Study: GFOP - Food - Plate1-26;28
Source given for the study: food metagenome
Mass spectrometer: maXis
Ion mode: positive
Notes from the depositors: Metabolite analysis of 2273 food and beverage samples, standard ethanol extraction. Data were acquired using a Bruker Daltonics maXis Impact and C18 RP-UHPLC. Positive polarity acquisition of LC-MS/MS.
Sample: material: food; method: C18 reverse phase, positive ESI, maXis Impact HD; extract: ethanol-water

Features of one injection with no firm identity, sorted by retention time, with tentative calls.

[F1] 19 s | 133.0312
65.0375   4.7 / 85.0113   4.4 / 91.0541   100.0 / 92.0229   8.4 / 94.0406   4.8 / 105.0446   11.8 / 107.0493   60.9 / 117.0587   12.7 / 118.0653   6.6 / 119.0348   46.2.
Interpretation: No formula scored well. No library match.

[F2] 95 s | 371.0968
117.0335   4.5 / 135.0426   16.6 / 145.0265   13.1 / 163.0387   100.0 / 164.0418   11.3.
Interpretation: Likely formula C16H18O10 ([M+H]+, ion C16H19O10+).
Ranked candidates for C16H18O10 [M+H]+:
O=C(C=Cc1ccc(O)c(O)c1)OC1CC(O)(C(=O)O)C(O)C(O)C1O 12%
O=C(C=Cc1ccc(O)c(O)c1)OC1C(O)C(O)CC(O)(C(=O)O)C1O (in silico) 7%
O=C(C=Cc1ccc(O)c(O)c1)OC1(O)CC(O)(C(=O)O)CC(O)C1O 3%
O=C(C=Cc1ccc(O)c(O)c1)OC1C(C(=O)O)OC(CO)C(O)C1O 3%
not listed 75%

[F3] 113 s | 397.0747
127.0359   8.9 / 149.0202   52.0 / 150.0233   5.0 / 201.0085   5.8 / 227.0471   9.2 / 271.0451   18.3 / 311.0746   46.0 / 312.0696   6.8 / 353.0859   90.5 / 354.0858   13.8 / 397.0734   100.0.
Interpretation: Losses from the precursor: CO2 to 353.0859, C3H2O3 to 311.0746. Likely formula C15H18O11 ([M+Na]+, ion C15H18NaO11+).
Ranked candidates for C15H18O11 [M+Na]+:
Cc1occc(=O)c1OC1OC(COC(=O)CC(=O)O)C(O)C(O)C1O (in silico) 17%
Cc1cc(OC2OC(COC(=O)CC(=O)O)C(O)C(O)C2O)cc(=O)o1 (in silico) 3%
not listed 80%

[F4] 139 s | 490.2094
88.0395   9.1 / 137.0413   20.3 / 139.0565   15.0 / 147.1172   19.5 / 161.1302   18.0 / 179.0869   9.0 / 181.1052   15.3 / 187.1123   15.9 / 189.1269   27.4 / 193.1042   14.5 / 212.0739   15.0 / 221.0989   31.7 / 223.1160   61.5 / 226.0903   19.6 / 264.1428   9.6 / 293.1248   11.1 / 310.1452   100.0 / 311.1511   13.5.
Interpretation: Losses from the precursor: C6H12O6 to 310.1452. By mass alone: 147.1172 C11H15+, 88.0395 C3H6NO2+. Ranked ion formulas (unconfirmed): C22H36NO9S+ (score 0.22, explains 95%). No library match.

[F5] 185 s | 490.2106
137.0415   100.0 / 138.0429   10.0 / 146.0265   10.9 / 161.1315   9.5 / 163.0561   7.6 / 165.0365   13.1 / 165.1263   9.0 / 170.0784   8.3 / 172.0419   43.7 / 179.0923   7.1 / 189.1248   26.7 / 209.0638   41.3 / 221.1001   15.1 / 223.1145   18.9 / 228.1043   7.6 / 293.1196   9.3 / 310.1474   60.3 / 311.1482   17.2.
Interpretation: Losses from the precursor: C6H12O6 to 310.1474. By mass alone: 161.1315 C12H17+. No formula scored well. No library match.

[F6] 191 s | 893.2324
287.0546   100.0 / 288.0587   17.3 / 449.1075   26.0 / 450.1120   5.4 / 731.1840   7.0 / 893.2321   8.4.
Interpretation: Tentatively Cyanidin-3-p-hydroxybenzoyl sophoroside-5-glucoside, O=C(OCC1OC(OC2C(Oc3cc4c(OC5OC(CO)C(O)C(O)C5O)cc(O)cc4[o+]c3-c3ccc(O)c(O)c3)OC(CO)C(O)C2O)C(O)C(O)C1O)c1ccc(O)cc1 or a related isomer (C40H45O23, [M]+).
Ranked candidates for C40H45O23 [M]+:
Cyanidin-3-p-hydroxybenzoyl sophoroside-5-glucoside, O=C(OCC1OC(OC2C(Oc3cc4c(OC5OC(CO)C(O)C(O)C5O)cc(O)cc4[o+]c3-c3ccc(O)c(O)c3)OC(CO)C(O)C2O)C(O)C(O)C1O)c1ccc(O)cc1 41%
O=C(OCC1OC(Oc2cc3c(OC4OC(CO)C(O)C(O)C4O)cc(O)cc3[o+]c2-c2ccc(O)c(O)c2)C(OC2OC(CO)C(O)C(O)C2O)C(O)C1O)c1ccc(O)cc1 23%
O=C(OCC1OC(Oc2cc(O)c3cc(OC4OC(CO)C(O)C(O)C4O)c(-c4ccc(O)c(O)c4)[o+]c3c2)C(O)C(O)C1O)c1ccc(OC2OC(CO)C(O)C(O)C2O)cc1 11%
not listed 25%

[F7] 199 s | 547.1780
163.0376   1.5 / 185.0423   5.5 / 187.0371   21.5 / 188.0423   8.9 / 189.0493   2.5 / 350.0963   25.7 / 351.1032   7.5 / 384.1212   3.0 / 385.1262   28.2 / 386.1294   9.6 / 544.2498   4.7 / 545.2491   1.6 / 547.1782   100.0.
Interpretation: Losses from the precursor: C6H10O5 to 385.1262. Tentatively COc1cc(C(O)C(CO)Oc2ccc(C=CCO)cc2OC2OC(CO)C(O)C(O)C2O)ccc1O or a related isomer (C25H32O12, [M+Na]+).
Ranked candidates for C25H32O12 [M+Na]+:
COc1cc(C(O)C(CO)Oc2ccc(C=CCO)cc2OC2OC(CO)C(O)C(O)C2O)ccc1O 7%
COc1cc(C(O)C(O)COc2ccc(C=COC3OC(CO)C(O)C(O)C3O)cc2OC)ccc1O 5%
not listed 88%

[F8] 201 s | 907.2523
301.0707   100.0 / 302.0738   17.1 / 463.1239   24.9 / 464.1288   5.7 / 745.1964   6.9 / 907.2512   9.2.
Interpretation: Likely formula C41H47O23 ([M]+, ion C41H47O23+).
Ranked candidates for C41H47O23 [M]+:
Peonidin 3-p-hydroxybenzoyl sophoroside-5-glucoside, COc1cc(-c2[o+]c3cc(O)cc(OC4OC(CO)C(O)C(O)C4O)c3cc2OC2OC(COC(=O)c3ccc(O)cc3)C(O)C(O)C2OC2OC(CO)C(O)C(O)C2O)ccc1O 19%
not listed 81%

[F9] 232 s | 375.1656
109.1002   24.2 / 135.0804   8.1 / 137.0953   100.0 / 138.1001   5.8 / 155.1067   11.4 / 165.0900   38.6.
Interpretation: Tentative composition C17H27O9+.

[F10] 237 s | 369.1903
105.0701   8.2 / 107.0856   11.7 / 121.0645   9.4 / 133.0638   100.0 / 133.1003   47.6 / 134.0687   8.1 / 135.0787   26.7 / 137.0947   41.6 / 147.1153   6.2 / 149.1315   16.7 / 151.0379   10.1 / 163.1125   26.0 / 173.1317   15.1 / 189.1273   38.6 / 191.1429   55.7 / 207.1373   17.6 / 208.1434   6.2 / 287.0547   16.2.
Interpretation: Losses from the precursor: C6H10O5 to 207.1373, C6H12O6 to 189.1273. Likely formula C19H28O7 ([M+H]+, ion C19H29O7+).
Ranked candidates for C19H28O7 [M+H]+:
CC1=CC(=O)CC(C)(C)C1C=CC(C)OC1OC(CO)C(O)C(O)C1=O (in silico) 14%
not listed 86%

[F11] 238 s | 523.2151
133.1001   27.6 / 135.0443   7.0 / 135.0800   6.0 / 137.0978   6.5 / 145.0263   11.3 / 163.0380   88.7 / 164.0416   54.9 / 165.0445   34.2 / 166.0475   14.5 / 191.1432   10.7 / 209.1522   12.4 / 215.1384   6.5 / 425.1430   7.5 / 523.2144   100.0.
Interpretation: Tentative composition C24H36NaO11+. A better scan would help confirm this.

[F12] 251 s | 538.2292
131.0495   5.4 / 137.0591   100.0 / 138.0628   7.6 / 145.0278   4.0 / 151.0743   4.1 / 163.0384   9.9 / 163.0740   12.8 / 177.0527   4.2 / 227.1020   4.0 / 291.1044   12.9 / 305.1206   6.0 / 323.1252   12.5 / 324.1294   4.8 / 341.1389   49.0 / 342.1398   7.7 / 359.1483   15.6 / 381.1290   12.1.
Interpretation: Tentatively Matairesinoside, COc1cc(CC2COC(=O)C2Cc2ccc(OC3OC(CO)C(O)C(O)C3O)c(OC)c2)ccc1O or a related isomer (C26H32O11, [M+NH4]+).
Ranked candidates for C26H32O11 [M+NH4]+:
Matairesinoside, COc1cc(CC2COC(=O)C2Cc2ccc(OC3OC(CO)C(O)C(O)C3O)c(OC)c2)ccc1O 50%
Styraxlignolide d, COc1cc(CC2C(=O)OCC2Cc2ccc(OC3OC(CO)C(O)C(O)C3O)c(OC)c2)ccc1O 8%
not listed 42%

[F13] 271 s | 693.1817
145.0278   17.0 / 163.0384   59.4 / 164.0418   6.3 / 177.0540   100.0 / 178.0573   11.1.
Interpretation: Tentatively COc1cc(C=CC(=O)OC2C(OC(=O)C=Cc3ccc(O)c(O)c3)CC(O)(C(=O)O)CC2OC(=O)C=Cc2ccc(O)c(O)c2)ccc1O or a related isomer (C35H32O15, [M+H]+).
Ranked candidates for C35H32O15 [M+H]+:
COc1cc(C=CC(=O)OC2C(OC(=O)C=Cc3ccc(O)c(O)c3)CC(O)(C(=O)O)CC2OC(=O)C=Cc2ccc(O)c(O)c2)ccc1O 36%
COc1cc(C=CC(=O)OC2CC(O)(C(=O)O)CC(OC(=O)C=Cc3ccc(O)c(O)c3)C2OC(=O)C=Cc2ccc(O)c(O)c2)ccc1O (in silico) 9%
not listed 55%

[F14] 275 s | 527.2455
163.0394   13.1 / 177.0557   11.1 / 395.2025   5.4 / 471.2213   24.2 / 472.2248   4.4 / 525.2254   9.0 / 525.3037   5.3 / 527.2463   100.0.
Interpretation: Losses from the precursor: C5H8O4 to 395.2025. Likely formula C24H40O11 ([M+Na]+, ion C24H40NaO11+). A better scan would help confirm this.

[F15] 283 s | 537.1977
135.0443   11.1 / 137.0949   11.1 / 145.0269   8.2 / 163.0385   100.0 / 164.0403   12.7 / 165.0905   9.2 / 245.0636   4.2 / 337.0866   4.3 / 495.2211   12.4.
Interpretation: Likely formula C26H32O12 ([M+H]+, ion C26H33O12+).

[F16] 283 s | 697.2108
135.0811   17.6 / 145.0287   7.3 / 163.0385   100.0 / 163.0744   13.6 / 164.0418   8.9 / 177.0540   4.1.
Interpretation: Tentative composition C35H37O15+. This ion alone may not settle the call.

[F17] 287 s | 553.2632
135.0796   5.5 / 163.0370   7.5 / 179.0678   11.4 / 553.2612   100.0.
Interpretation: Likely formula C26H42O11 ([M+Na]+, ion C26H42NaO11+). This ion alone may not settle the call.

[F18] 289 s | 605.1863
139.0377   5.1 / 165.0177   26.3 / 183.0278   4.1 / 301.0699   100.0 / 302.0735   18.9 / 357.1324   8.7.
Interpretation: Tentative composition C29H33O14+.
Ranked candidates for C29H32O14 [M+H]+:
CC(C)=CCc1c(OC2OC(COC(=O)CC(=O)O)C(O)C(O)C2O)cc(O)c2c1OC(c1ccc(O)cc1)C(O)C2=O 21%
not listed 79%

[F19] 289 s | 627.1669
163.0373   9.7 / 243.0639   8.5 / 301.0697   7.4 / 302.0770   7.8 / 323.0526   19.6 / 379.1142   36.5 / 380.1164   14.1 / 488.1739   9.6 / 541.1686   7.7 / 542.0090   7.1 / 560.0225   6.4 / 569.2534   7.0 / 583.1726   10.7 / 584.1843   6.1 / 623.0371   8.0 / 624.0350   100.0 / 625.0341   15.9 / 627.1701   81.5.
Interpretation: Losses from the precursor: CO2 to 583.1726. Tentative composition C29H32NaO14+.

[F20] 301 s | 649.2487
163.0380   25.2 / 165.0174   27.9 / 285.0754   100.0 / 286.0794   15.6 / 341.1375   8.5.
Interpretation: Tentative composition C32H41O14+.

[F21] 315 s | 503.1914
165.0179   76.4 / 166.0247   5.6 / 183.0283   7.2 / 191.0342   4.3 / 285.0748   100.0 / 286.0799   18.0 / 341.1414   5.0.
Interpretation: Likely formula C26H30O10 ([M+H]+, ion C26H31O10+). Class: Flavonoids.

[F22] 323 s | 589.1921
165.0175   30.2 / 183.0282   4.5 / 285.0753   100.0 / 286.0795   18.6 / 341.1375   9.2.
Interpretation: Likely formula C29H32O13 ([M+H]+, ion C29H33O13+). Class: Flavonoids.

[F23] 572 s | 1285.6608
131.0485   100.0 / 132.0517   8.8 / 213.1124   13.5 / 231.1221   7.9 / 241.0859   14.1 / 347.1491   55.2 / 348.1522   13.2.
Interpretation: Tentative composition C64H101O26+.

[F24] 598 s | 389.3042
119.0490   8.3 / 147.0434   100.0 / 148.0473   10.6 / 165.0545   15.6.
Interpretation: Tentatively Hexadecyl 3-(4-hydroxyphenyl)prop-2-enoate, CCCCCCCCCCCCCCCCOC(=O)C=Cc1ccc(O)cc1 or a related isomer (C25H40O3, [M+H]+).
Ranked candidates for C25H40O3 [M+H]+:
Hexadecyl 3-(4-hydroxyphenyl)prop-2-enoate, CCCCCCCCCCCCCCCCOC(=O)C=Cc1ccc(O)cc1 51%
3-(4-hexadecoxyphenyl)prop-2-enoic acid, CCCCCCCCCCCCCCCCOc1ccc(C=CC(=O)O)cc1 10%
not listed 39%

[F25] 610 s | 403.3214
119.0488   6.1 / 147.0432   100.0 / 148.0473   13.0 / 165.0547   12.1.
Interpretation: Likely formula C26H42O3 ([M+H]+, ion C26H43O3+).
Ranked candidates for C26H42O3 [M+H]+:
CCCCCCCCCCCCCCCCCOC(=O)C=Cc1ccc(O)cc1 (in silico) 17%
3-(4-heptadecan-9-yloxyphenyl)prop-2-enoic acid, CCCCCCCCC(CCCCCCCC)Oc1ccc(C=CC(=O)O)cc1 7%
3-[4-(3-hexylundecoxy)phenyl]prop-2-enoic acid, CCCCCCCCC(CCCCCC)CCOc1ccc(C=CC(=O)O)cc1 3%
not listed 73%
